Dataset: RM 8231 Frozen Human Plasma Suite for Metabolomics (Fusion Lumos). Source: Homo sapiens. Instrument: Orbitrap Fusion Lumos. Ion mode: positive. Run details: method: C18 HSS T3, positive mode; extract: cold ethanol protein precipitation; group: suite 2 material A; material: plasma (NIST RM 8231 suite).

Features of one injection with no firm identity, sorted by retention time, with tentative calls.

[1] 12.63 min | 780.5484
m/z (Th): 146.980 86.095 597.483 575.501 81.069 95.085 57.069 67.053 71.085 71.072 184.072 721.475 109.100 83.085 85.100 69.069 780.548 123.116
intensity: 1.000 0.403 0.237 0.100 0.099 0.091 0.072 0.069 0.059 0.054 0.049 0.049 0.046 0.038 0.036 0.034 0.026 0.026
ann: [C2H5NaO4P+] [C5H12N+] [C39H65O4+] - [C6H9+] [C7H11+] [C4H9+] [C5H7+] [C5H11+] - - - [C8H13+] - - - [precursor] -
What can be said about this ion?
C42H80NNaO8P+; most likely C42H80NO8P as [M+Na]+. No structure assigned. Likely class: Glycerophospholipids. (p = 0.82)

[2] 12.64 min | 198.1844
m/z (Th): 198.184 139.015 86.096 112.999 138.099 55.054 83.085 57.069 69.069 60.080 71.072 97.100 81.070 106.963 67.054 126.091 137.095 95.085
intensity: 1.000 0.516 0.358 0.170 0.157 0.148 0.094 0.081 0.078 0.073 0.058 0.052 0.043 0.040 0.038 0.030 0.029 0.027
ann: [precursor] - [C5H12N+] - - [C4H7+] [C6H11+] [C4H9+] [C5H9+] [C3H10N+] - [C7H13+] [C6H9+] - [C5H7+] [C7H12NO+ (C5H12 lost)] - [C7H11+]
Best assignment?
Composition C12H24NO+; not identified further. A better scan would help confirm this. (p = 0.96)

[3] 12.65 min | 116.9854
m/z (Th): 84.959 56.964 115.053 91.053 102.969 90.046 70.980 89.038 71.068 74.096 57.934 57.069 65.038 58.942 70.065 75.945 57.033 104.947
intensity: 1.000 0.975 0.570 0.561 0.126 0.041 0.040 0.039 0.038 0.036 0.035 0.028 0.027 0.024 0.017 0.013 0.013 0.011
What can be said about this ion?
Likely calcium adduct ion: CaC2H5O3+. (p = 0.54)

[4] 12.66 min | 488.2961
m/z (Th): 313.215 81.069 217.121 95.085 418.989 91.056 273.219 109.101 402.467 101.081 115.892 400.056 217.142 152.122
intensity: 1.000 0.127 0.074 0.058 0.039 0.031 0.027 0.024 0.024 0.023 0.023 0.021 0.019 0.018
ann: [C21H29O2+] [C6H9+] [C14H17O2+] [C7H11+] - - - - - - - - - -
Which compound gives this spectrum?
Likely glycocholic acid, CC(CCC(=O)NCC(=O)O)C1CCC2C3C(O)CC4CC(O)CCC4(C)C3CC(O)C12C or a close isomer (C26H43NO6, [M+Na]+). Likely class: Steroids and steroid derivatives. A better scan would help confirm this. (p = 0.75).
Possible structures for C26H43NO6 [M+Na]+ (probability): CC(CCC(=O)NCC(=O)O)C1CCC2C3CC(O)C4CC(O)CCC4(C)C3CC(O)C12C (0.22); glycocholic acid, CC(CCC(=O)NCC(=O)O)C1CCC2C3C(O)CC4CC(O)CCC4(C)C3CC(O)C12C (0.08); glycohyocholic acid, CC(CCC(=O)NCC(=O)O)C1CCC2C3C(O)C(O)C4CC(O)CCC4(C)C3CCC12C (0.07); CC(CCC(=O)NCC(=O)O)C1CCC2C3(O)CCC4CC(O)CCC4(C)C3CC(O)C12C (0.06); something else (0.57)

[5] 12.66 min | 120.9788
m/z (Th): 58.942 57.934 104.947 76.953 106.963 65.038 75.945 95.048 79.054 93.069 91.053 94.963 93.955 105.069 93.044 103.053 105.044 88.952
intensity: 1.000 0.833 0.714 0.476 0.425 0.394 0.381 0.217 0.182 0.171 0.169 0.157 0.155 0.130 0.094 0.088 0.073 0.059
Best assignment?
Reads as inorganic or metal-containing ion. (p = 0.80)

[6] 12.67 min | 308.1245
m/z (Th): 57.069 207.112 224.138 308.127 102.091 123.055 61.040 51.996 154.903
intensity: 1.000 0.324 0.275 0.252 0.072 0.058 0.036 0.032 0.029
ann: [C4H9+] - [C14H19NNa+ (C3O3 lost)] [precursor] [C5H12NO+] - - - -
What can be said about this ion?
Likely Piperine, O=C(C=CC=Cc1ccc2c(c1)OCO2)N1CCCCC1 (C17H19NO3, [M+Na]+). (p = 0.80).
Possible structures for C17H19NO3 [M+Na]+ (probability): Piperine, O=C(C=CC=Cc1ccc2c(c1)OCO2)N1CCCCC1 (0.80); something else (0.20)

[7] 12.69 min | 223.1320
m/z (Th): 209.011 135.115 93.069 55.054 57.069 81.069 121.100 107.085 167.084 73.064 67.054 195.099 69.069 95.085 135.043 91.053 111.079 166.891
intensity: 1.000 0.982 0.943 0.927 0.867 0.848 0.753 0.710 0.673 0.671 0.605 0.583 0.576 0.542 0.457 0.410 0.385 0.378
ann: - [C10H15+ (C3H4O3 lost)] [C7H9+] [C4H7+] [C4H9+] [C6H9+] [C9H13+] [C8H11+] - [C4H9O+] [C5H7+] - [C5H9+] [C7H11+] [C8H7O2+ (C5H12O lost)] [C7H7+] [C7H11O+] -
What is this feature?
C13H19O3+; most likely C13H18O3 as [M+H]+. No structure assigned. (p = 0.74)

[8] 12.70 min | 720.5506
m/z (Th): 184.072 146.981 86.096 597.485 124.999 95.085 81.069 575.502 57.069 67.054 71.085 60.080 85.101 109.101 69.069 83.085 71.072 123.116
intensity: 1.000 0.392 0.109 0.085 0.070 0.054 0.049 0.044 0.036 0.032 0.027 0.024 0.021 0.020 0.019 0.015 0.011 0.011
ann: [C5H15NO4P+] - [C5H12N+] - [C2H6O4P+] [C7H11+] [C6H9+] - - - - - - - - - - -
Best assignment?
A weak lead: PE 34:0, C39H78NO8P, [M+H]+. (p = 0.69)
